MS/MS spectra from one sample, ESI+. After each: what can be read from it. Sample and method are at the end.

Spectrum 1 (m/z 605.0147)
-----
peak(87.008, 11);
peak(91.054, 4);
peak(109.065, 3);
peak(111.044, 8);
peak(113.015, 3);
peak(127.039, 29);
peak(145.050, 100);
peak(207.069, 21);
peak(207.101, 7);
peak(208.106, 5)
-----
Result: By mass alone: 145.050 C6H9O4+, 127.039 C6H7O3+, 111.044 C6H7O2+, 87.008 C3H3O3+. No formula scored well. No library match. RT = 447 s

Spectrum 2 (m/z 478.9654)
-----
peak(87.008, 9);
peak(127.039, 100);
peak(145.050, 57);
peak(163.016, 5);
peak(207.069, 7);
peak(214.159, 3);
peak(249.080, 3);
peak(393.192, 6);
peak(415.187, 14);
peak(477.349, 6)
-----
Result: By mass alone: 145.050 C6H9O4+, 127.039 C6H7O3+, 87.008 C3H3O3+. No formula scored well. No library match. RT = 469 s

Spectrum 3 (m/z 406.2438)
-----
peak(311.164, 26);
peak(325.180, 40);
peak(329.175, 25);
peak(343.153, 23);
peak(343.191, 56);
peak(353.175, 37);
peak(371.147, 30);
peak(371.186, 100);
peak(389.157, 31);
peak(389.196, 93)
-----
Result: No formula scored well. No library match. RT = 471 s

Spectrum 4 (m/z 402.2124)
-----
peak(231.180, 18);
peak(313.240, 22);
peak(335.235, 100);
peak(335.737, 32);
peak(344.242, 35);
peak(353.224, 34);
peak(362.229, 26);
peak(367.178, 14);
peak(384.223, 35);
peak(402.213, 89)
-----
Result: No formula scored well. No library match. RT = 430 s

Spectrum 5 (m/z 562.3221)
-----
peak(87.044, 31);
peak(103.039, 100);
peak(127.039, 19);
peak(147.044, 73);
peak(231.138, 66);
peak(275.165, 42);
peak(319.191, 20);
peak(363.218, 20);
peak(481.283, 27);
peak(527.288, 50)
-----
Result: C27H48NO11+; most likely C27H44O11 as [M+NH4]+. No structure assigned. RT = 471 s

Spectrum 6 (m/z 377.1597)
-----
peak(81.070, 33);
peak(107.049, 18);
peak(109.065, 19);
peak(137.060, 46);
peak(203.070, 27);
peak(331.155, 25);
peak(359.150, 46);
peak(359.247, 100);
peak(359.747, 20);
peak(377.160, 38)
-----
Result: Mass differences fit H2O to 359.150, CH2O2 to 331.155. The ion is C20H25O7+. RT = 432 s

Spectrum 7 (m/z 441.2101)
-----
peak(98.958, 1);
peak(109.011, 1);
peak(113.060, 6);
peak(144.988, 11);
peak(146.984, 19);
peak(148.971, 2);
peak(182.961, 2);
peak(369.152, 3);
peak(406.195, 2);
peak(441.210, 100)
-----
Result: The ion is C20H34NaO9+. Another ion of the same compound would help confirm this. RT = 434 s

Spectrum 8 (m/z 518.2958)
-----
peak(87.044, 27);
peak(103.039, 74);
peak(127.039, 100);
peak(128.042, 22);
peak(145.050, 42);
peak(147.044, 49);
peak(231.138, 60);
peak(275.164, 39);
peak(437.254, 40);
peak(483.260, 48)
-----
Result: C25H44NO10+; most likely C25H40O10 as [M+NH4]+. No structure assigned. RT = 466 s

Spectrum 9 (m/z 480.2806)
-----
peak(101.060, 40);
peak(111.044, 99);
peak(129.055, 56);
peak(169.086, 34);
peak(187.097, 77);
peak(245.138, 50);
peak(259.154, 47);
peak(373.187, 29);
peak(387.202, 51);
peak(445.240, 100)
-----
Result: C22H42NO10+; most likely C22H38O10 as [M+NH4]+. No structure assigned. RT = 447 s

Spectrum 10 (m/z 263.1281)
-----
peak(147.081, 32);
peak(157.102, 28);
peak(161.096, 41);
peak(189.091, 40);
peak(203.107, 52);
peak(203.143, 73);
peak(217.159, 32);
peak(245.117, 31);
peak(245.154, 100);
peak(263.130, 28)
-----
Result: Mass differences fit H2O to 245.117, C2H4O2 to 203.107. The ion is C15H19O4+. RT = 484 s

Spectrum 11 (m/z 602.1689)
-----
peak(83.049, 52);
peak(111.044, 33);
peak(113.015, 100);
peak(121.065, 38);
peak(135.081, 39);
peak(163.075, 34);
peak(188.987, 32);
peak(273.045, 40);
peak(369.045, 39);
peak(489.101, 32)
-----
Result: By mass alone: 135.081 C9H11O+, 121.065 C8H9O+, 111.044 C6H7O2+, 83.049 C5H7O+. No formula scored well. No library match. RT = 427 s

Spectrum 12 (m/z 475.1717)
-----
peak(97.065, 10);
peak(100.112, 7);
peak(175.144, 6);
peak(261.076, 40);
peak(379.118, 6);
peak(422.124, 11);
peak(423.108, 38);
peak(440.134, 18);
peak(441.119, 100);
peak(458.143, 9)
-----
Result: Mass differences fit H2O + NH3 to 440.134. By mass alone: 100.112 C6H14N+, 97.065 C6H9O+. Candidate ion formulas, none certain: C23H27N2O9+ (64% of fragment height). Top candidate: [M+H]+ of C23H26N2O9. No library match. RT = 427 s

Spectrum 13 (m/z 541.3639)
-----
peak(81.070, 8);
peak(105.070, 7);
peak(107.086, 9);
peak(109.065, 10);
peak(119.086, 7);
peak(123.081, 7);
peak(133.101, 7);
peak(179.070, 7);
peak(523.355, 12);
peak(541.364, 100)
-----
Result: Best ion formula, uncertain: C32H49N2O5+. RT = 454 s

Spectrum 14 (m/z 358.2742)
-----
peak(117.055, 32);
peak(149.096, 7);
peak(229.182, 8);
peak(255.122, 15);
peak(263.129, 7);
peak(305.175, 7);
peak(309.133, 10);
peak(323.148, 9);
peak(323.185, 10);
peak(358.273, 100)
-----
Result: By mass alone: 149.096 C10H13O+, 117.055 C5H9O3+. No formula scored well. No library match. RT = 458 s

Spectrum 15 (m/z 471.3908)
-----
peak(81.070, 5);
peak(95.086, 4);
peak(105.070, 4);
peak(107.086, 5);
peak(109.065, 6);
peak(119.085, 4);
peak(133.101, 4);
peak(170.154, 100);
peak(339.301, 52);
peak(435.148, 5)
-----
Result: Best ion formula, uncertain: C25H51N4O4+. RT = 480 s

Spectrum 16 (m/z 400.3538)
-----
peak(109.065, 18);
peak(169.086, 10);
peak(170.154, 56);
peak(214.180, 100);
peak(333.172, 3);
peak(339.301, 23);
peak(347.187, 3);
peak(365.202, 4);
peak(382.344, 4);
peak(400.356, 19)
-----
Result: C22H46N3O3+; most likely C22H45N3O3 as [M+H]+. No structure assigned. RT = 486 s.
Chance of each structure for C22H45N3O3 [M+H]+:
  25% CCCCCCCC(=O)NCCN(CCO)CCNC(=O)CCCCCCC
  75% not listed

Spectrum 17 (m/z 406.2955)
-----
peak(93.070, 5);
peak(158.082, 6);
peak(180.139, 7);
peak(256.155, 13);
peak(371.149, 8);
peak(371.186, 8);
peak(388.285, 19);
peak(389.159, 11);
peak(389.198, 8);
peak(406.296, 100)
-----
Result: Mass differences fit H2O to 388.285. C24H40NO4+; most likely C24H39NO4 as [M+H]+. No structure assigned. RT = 402 s

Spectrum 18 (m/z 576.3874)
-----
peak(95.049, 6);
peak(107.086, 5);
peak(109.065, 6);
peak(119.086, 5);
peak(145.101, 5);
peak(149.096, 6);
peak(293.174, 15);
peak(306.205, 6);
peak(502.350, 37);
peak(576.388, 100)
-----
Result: C31H55NNaO7+; most likely C31H55NO7 as [M+Na]+. No structure assigned. RT = 474 s

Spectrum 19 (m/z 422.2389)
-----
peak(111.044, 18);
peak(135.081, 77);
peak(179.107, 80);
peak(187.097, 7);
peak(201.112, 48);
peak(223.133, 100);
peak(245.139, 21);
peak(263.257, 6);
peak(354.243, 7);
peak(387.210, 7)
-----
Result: C19H36NO9+; most likely C19H32O9 as [M+NH4]+. No structure assigned. This scan alone may not settle the call. RT = 486 s

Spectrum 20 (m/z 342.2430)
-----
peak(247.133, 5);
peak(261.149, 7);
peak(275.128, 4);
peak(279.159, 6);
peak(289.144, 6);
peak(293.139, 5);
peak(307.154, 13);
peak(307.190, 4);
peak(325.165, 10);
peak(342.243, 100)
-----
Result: C22H32NO2+; most likely C22H31NO2 as [M+H]+. No structure assigned. RT = 412 s

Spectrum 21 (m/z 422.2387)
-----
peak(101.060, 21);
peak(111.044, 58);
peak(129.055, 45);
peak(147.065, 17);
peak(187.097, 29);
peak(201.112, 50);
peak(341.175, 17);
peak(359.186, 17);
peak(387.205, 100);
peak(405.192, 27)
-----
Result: C19H36NO9+; most likely C19H32O9 as [M+NH4]+. No structure assigned. RT = 424 s

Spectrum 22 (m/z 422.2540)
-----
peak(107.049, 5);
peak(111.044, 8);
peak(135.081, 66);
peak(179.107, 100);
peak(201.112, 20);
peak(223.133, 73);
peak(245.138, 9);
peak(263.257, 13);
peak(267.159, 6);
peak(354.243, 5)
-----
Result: Tentatively CC(C)(c1ccc(OCCOCCO)cc1)c1ccc(OCCOCCO)cc1 or a related isomer (C23H32O6, [M+NH4]+). Likely class: Benzene and substituted derivatives. RT = 487 s.
Chance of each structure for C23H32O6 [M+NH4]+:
  27% CC(C)(c1ccc(OCCOCCO)cc1)c1ccc(OCCOCCO)cc1
  73% not listed

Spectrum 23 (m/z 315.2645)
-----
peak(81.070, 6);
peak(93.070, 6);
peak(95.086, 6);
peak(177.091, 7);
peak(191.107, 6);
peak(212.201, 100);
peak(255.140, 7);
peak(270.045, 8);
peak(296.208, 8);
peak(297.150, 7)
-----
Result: C17H35N2O3+; most likely C17H34N2O3 as [M+H]+. No structure assigned. RT = 416 s.
Chance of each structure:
  20% 2-[3-(decanoylamino)propyl-dimethylazaniumyl]acetate, CCCCCCCCCC(=O)NCCC[N+](C)(C)CC(=O)[O-] as [M+H]+
  10% carboxymethyl-[3-(decanoylamino)propyl]-dimethylazanium, CCCCCCCCCC(=O)NCCC[N+](C)(C)CC(=O)O as [M]+
  70% not listed

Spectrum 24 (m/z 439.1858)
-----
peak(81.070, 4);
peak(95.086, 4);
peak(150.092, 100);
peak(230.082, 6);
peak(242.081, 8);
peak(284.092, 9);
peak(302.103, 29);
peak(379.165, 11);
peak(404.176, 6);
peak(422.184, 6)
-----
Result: Mass differences fit C2H4O2 to 379.165. Best ion formula, uncertain: C24H27N2O6+. RT = 453 s

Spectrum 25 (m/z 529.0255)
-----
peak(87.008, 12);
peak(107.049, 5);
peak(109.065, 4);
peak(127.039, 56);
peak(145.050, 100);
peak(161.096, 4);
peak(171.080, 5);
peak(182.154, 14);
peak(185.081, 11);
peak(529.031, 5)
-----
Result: By mass alone: 145.050 C6H9O4+, 127.039 C6H7O3+, 107.049 C7H7O+, 87.008 C3H3O3+. Candidate ion formulas, none certain: C23H13O15+ (80% of fragment height). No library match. RT = 412 s

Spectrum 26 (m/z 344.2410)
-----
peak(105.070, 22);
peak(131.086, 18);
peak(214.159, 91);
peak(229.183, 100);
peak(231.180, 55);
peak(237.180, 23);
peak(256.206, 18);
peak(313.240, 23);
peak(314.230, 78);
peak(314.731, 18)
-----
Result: Mass differences fit CH2O to 314.230. By mass alone: 131.086 C10H11+, 105.070 C8H9+. No formula scored well. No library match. RT = 427 s

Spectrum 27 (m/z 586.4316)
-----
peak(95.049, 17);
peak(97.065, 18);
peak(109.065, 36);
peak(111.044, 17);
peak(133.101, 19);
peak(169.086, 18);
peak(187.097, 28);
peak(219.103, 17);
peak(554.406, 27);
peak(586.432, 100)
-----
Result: Mass differences fit CH4O to 554.406. C32H60NO8+; most likely C32H59NO8 as [M+H]+. No structure assigned. This scan alone may not settle the call. RT = 451 s

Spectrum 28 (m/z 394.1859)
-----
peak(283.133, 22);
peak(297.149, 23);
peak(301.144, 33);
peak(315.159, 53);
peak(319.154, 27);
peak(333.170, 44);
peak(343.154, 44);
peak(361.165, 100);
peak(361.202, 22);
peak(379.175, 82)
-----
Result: Mass differences fit C2H5NO2 to 319.154. Best ion formula, uncertain: C20H28NO7+. RT = 400 s

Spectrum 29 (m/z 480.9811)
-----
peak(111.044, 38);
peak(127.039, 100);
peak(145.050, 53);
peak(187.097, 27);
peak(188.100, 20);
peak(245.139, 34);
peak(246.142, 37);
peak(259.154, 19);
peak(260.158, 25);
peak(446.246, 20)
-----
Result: Best ion formula, uncertain: C10H16N2O14P3+. RT = 440 s

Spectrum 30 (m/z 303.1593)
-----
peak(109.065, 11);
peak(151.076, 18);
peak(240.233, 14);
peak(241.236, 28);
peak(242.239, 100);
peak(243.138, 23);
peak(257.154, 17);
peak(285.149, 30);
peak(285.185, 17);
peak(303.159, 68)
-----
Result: Mass differences fit H2O to 285.149, CH2O2 to 257.154, C2H4O2 to 243.138. The ion is C18H23O4+. RT = 491 s

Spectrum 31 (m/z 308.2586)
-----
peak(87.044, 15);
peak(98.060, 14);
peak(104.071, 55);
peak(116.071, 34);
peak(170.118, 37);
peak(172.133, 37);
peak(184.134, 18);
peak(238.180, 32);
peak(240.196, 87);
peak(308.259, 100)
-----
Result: Mass differences fit C5H8 to 240.196. Best ion formula, uncertain: C19H34NO2+. RT = 394 s

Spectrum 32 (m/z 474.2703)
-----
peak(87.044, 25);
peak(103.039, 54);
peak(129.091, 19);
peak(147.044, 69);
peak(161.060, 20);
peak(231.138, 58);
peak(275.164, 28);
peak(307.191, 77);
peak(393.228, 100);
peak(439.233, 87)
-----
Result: Mass differences fit H2O + NH3 to 439.233. C23H40NO9+; most likely C23H36O9 as [M+NH4]+. No structure assigned. RT = 463 s

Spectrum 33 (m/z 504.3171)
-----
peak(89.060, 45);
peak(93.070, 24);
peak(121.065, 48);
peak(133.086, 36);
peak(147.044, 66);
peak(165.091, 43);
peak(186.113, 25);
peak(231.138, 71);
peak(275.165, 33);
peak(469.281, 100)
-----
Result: Mass differences fit H2O + NH3 to 469.281. Best ion formula, uncertain: C25H46NO9+. RT = 458 s.
Chance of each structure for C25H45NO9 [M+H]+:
  23% Pederin, C=C1CC(OC)(C(O)C(=O)NC(OC)C2CC(O)C(C)(C)C(CC(COC)OC)O2)OC(C)C1C
  77% not listed

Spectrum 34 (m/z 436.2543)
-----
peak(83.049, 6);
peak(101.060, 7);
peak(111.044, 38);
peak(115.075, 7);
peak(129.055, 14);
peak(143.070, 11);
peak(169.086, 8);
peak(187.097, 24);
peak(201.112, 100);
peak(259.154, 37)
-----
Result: [M+NH4]+ of C20H34O9; probably (AA-BD)2 linear, O=C(O)CCCCC(=O)OCCCCOC(=O)CCCCC(=O)OCCCCO or a near isomer. RT = 493 s

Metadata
Source given for the study: Ocean Environmental Samples
Mass spectrometer: Q Exactive
Run details: method: Q Exactive LC-MS
Data set: 220420 PlumesBlooms EnvMetabOrbi
